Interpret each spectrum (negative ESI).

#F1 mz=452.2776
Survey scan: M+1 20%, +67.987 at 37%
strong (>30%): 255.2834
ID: Ion formula probably C21H43NO7P-. A better scan would help confirm this. Retention time: 5067 s. Energy setting: 35.

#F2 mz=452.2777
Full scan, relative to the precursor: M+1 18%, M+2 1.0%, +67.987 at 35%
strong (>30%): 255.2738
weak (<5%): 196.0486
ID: Ion formula probably C21H43NO7P-. A better scan would help confirm this. Retention time: 5070 s. Energy setting: 35.

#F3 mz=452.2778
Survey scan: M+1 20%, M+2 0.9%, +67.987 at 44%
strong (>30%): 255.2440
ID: Ion formula probably C21H43NO7P-. A better scan would help confirm this. Retention time: 5072 s. Energy setting: 35.

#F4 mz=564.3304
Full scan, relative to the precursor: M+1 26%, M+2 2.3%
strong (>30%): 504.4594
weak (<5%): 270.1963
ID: Ion formula probably C27H51NO9P-. A better scan would help confirm this. Some main peaks are unassigned, so the spectrum may be mixed. Retention time: 5123 s. Energy setting: 35.

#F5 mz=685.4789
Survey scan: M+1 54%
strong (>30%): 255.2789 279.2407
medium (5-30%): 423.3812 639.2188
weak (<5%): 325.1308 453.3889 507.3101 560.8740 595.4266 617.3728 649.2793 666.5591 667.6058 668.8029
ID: Ion formula probably C38H70O8P-. A better scan would help confirm this. Some main peaks are unassigned, so the spectrum may be mixed. Retention time: 5163 s. Energy setting: 35.

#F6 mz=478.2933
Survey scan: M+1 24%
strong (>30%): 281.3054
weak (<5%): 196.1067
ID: Ion formula probably C23H45NO7P-. A better scan would help confirm this. Retention time: 5185 s. Energy setting: 35.

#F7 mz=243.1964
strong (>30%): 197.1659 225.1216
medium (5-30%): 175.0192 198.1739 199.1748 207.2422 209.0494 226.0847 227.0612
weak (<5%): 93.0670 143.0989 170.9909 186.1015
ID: Ion formula probably C14H27O3-. Some main peaks are unassigned, so the spectrum may be mixed. Retention time: 5202 s. Energy setting: 35.

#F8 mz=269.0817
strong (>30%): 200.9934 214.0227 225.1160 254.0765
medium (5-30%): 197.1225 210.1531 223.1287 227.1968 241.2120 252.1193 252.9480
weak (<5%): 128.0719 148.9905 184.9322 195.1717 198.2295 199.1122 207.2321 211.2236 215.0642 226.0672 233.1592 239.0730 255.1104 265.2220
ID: Ion formula probably C16H13O4-. Some main peaks are unassigned, so the spectrum may be mixed. Retention time: 5204 s. Energy setting: 35.

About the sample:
Listed for the study as a whole: Petroselinum crispum, blank sample
MS platform: LTQ-FT (Thermo Fisher Scientific)
Sample: treatment: cultivation shelf grown; organism: Petroselinum crispum; cultivar: Paramount; tissue: root
Study: LC-MS analysis of parsley
